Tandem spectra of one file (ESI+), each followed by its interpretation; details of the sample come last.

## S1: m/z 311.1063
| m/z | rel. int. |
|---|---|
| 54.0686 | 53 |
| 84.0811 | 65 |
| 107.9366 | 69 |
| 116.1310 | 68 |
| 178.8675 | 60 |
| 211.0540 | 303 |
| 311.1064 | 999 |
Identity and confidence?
Tentative formulas, best first: C14H19N2O4S+, score 0.24. By mass alone: 84.0811 C5H10N+. Commonly read as 84.0811 (lysine or pipecolate immonium), though other structures fit. Eluted at 127 s.

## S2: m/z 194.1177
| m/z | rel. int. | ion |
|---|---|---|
| 58.0660 | 160 | C3H8N+ |
| 84.9604 | 24 |  |
| 107.0498 | 35 | C7H7O+ (C4H9NO lost) |
| 116.9680 | 28 |  |
| 133.0432 | 19 |  |
| 133.1015 | 21 |  |
| 135.0441 | 597 | C8H7O2+ (C3H9N lost) |
| 135.1169 | 21 |  |
| 136.0480 | 27 |  |
| 194.1176 | 999 | precursor |
Identity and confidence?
Tentatively (4-carboxyphenyl)methyl-trimethylazanium, C[N+](C)(C)Cc1ccc(C(=O)O)cc1 (C11H16NO2, [M]+). Estimated probability 0.57. Eluted at 132 s.
Possible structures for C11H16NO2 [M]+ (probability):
(4-carboxyphenyl)methyl-trimethylazanium, C[N+](C)(C)Cc1ccc(C(=O)O)cc1 (0.57)
(3-carboxyphenyl)methyl-trimethylazanium, C[N+](C)(C)Cc1cccc(C(=O)O)c1 (0.06)
something else (0.37)

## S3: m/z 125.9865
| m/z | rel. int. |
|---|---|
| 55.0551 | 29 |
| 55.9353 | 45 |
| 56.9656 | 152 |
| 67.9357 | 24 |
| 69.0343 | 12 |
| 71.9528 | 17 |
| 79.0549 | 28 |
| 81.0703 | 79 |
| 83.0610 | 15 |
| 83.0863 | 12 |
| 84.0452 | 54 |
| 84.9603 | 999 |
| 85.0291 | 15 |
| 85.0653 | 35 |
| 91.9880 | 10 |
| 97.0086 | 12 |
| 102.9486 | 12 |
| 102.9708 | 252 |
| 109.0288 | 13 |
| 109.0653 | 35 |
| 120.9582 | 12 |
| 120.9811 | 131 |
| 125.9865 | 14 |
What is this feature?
Likely calcium adduct ion: CaC3H4NO2+. Estimated probability 0.65. Eluted at 133 s.

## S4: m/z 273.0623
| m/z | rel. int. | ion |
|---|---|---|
| 151.0755 | 54 |  |
| 174.9091 | 50 |  |
| 202.0609 | 164 | C10H8N3O2+ (C2HNO2 lost) |
| 246.0519 | 252 | C11H8N3O4+ (HCN lost) |
| 273.0620 | 999 | precursor |
What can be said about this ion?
Best ion formula, uncertain: C12H9N4O4+. A better scan would help confirm this. Estimated probability 0.76. Eluted at 134 s.
Possible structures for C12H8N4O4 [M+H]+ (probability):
10-methyl-2,4-dioxobenzo[g]pteridine-7-carboxylic acid, Cn1c2nc(=O)[nH]c(=O)c-2nc2cc(C(=O)O)ccc21 (0.07)
8-methyl-2,4-dioxo-1H-benzo[g]pteridine-7-carboxylic acid, Cc1cc2nc3[nH]c(=O)[nH]c(=O)c3nc2cc1C(=O)O (0.04)
7-methyl-2,4-dioxo-1H-benzo[g]pteridine-8-carboxylic acid, Cc1cc2nc3c(=O)[nH]c(=O)[nH]c3nc2cc1C(=O)O (0.03)
something else (0.86)

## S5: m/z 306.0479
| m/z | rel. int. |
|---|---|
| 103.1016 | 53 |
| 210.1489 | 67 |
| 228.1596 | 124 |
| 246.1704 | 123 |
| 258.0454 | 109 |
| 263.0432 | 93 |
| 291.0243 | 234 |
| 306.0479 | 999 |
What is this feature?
Mass differences fit HNCO to 263.0432, CH4S to 258.0454. Eluted at 135 s.

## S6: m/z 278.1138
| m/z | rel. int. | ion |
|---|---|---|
| 55.0435 | 47 |  |
| 73.9613 | 46 |  |
| 83.1127 | 48 |  |
| 84.0814 | 50 | C5H10N+ |
| 138.0551 | 129 | C7H8NO2+ |
| 141.0607 | 49 |  |
| 177.1308 | 51 |  |
| 198.1018 | 60 |  |
| 204.0452 | 54 |  |
| 216.1130 | 999 | C12H14N3O+ (CH2O3 lost) |
| 217.1167 | 90 |  |
| 242.0930 | 265 | C13H12N3O2+ (2 H2O lost) |
| 260.1036 | 168 | C13H14N3O3+ (H2O lost) |
| 278.1126 | 210 | precursor |
Identity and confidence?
C13H16N3O4+; most likely C13H15N3O4 as [M+H]+. No structure assigned. Estimated probability 0.71. Eluted at 136 s.

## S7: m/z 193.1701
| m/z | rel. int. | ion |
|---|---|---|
| 58.0659 | 66 | C3H8N+ |
| 71.0863 | 175 | C5H11+ |
| 72.0899 | 11 |  |
| 79.0547 | 12 |  |
| 84.9605 | 14 |  |
| 91.0546 | 22 |  |
| 95.0496 | 13 |  |
| 105.0703 | 21 |  |
| 123.0446 | 11 |  |
| 123.0920 | 999 | C7H11N2+ (C5H10 lost) |
| 124.0954 | 41 |  |
| 133.0651 | 15 |  |
| 133.1014 | 100 | C10H13+ (C2H8N2 lost) |
| 135.0442 | 183 |  |
| 147.0633 | 24 |  |
| 147.0800 | 11 |  |
| 147.1168 | 25 |  |
| 175.1119 | 16 |  |
| 193.1701 | 994 | precursor |
What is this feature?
Best ion formula, uncertain: C12H21N2+. Estimated probability 0.88. Eluted at 137 s.

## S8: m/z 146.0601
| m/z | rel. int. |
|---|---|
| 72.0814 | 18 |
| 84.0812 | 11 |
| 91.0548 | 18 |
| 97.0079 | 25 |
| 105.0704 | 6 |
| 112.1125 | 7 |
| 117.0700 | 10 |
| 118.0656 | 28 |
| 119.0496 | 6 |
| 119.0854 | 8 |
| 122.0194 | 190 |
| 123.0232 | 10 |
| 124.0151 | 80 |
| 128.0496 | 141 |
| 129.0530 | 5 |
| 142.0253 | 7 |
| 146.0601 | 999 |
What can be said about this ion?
Composition C9H8NO+; not identified further. Eluted at 138 s.

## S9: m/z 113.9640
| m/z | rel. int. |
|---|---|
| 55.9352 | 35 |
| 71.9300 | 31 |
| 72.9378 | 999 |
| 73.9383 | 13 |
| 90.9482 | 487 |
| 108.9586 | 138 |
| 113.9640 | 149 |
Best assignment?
Likely iron adduct ion: FeC2H4NO+. Estimated probability 0.97. Eluted at 140 s.

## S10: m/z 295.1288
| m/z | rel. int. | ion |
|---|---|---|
| 60.0418 | 31 |  |
| 82.0658 | 138 | C5H8N+ |
| 100.0762 | 195 | C5H10NO+ |
| 101.0601 | 216 | C5H9O2+ |
| 107.0498 | 117 | C7H7O+ |
| 183.1158 | 68 |  |
| 188.0314 | 39 |  |
| 195.0766 | 137 | C9H11N2O3+ |
| 211.1486 | 61 |  |
| 213.1275 | 57 |  |
| 264.0363 | 47 |  |
| 267.2778 | 45 |  |
| 277.1949 | 47 |  |
| 295.1285 | 999 | precursor |
Identity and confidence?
C14H19N2O5+; most likely C14H18N2O5 as [M+H]+. No structure assigned. Estimated probability 0.77. Eluted at 140 s.

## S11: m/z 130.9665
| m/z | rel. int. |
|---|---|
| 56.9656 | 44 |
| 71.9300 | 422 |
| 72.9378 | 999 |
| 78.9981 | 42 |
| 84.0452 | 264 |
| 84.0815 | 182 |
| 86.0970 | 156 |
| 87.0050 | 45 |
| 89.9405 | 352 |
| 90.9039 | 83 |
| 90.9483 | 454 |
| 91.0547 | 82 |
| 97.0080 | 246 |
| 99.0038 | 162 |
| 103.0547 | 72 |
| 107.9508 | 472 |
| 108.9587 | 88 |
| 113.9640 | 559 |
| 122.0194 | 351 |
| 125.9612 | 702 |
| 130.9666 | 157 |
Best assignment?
Likely iron adduct ion: FeC2H5NO2+. Estimated probability 0.97. Eluted at 143 s.

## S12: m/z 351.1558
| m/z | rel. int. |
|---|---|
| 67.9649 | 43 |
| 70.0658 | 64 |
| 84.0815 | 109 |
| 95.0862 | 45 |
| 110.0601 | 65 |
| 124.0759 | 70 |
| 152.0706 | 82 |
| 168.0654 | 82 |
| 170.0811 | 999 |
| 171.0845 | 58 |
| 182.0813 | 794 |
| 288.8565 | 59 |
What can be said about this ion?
Tentative formulas, best first: C17H23N2O6+, score 0.18. By mass alone: 170.0811 C8H12NO3+, 168.0654 C8H10NO3+, 152.0706 C8H10NO2+, 124.0759 C7H10NO+, 110.0601 C6H8NO+, 70.0658 C4H8N+. Eluted at 144 s.

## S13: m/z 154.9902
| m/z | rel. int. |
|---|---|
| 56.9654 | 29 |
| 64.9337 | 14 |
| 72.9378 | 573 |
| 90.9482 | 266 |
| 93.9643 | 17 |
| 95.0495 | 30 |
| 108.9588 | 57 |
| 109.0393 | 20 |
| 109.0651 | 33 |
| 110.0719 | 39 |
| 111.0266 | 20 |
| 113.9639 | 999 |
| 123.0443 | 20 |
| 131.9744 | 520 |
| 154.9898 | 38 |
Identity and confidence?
Likely inorganic or metal-containing ion. Estimated probability 0.80. Eluted at 145 s.

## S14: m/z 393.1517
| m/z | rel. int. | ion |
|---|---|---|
| 68.0230 | 17 |  |
| 172.0605 | 22 |  |
| 204.0880 | 50 |  |
| 216.0880 | 999 |  |
| 217.0897 | 26 |  |
| 217.2298 | 20 |  |
| 225.0642 | 27 |  |
| 230.1038 | 70 | C11H12N5O+ |
| 240.0879 | 334 |  |
| 241.0931 | 34 |  |
| 246.0992 | 28 |  |
| 258.0980 | 46 | C11H16NO6+ |
| 268.0839 | 48 | C13H10N5O2+ |
| 272.1154 | 47 | C13H14N5O2+ |
| 300.1091 | 859 | C14H14N5O3+ (C2H7NO3 lost) |
| 301.1121 | 64 |  |
| 333.1285 | 45 |  |
| 343.1151 | 28 |  |
| 361.1258 | 54 | C15H17N6O5+ (CH4O lost) |
| 375.1407 | 55 | C16H19N6O5+ (H2O lost) |
| 393.1514 | 212 | precursor |
Identity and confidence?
Tentatively COC(=O)NC(C(=O)OC)C(O)Cc1c(C)nc2n(C)c3nc[nH]c3c(=O)n12 (C16H20N6O6, [M+H]+). Estimated probability 0.67. Eluted at 146 s.
Possible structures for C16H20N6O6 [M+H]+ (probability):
COC(=O)NC(C(=O)OC)C(O)Cc1c(C)nc2n(C)c3nc[nH]c3c(=O)n12 (0.67)
COC(=O)NC(CC(O)c1c(C)nc2n(C)c3nc[nH]c3c(=O)n12)C(=O)OC (in silico) (0.03)
something else (0.30)

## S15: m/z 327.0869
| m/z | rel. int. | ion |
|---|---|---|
| 74.0137 | 54 |  |
| 79.9816 | 57 |  |
| 152.9664 | 72 |  |
| 182.0495 | 824 |  |
| 208.0287 | 999 | C7H6N5OS+ |
| 280.9849 | 71 |  |
| 309.1848 | 69 |  |
| 327.0865 | 145 | precursor |
Which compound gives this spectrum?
Tentatively CSc1nc(NC(=O)NC(C(=O)O)C(C)O)c2[nH]cnc2n1 (C11H14N6O4S, [M+H]+). Estimated probability 0.52. Eluted at 146 s.
Possible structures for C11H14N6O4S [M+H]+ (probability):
CSc1nc(NC(=O)NC(C(=O)O)C(C)O)c2[nH]cnc2n1 (0.52)
something else (0.48)

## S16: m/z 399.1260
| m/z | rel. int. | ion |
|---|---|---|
| 110.0717 | 77 | C5H8N3+ |
| 148.0754 | 171 | C9H10NO+ |
| 150.0910 | 81 | C9H12NO+ |
| 151.9022 | 61 |  |
| 166.0864 | 392 | C9H12NO2+ |
| 194.0814 | 185 | C10H12NO3+ |
| 203.8084 | 72 |  |
| 248.8503 | 57 |  |
| 266.8543 | 70 |  |
| 353.1191 | 84 |  |
| 359.1833 | 78 |  |
| 399.1277 | 999 | precursor |
What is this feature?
Likely Riboflavin, Cc1cc2nc3c(=O)[nH]c(=O)nc-3n(CC(O)C(O)C(O)CO)c2cc1C (C17H20N4O6, [M+Na]+). A better scan would help confirm this. Estimated probability 0.73. Eluted at 147 s.
Possible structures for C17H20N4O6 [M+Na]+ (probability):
Riboflavin, Cc1cc2nc3c(=O)[nH]c(=O)nc-3n(CC(O)C(O)C(O)CO)c2cc1C (0.73)
something else (0.27)

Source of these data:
Sample origin: Rattus norvegicus
Acquired on: Q Exactive
This injection: method: C18 reverse phase, positive mode, Q Exactive; material: feces; strain: Sprague Dawley; sleep: sleep deprivation; treatment: prebiotic diet (GOS and polydextrose); time: time point 3; latitude and longitude as deposited: 42.06 N, 87.67 W; extract: methanol-water methanol-water (1:1)
Title: ONR Primary - Stool and Plasma
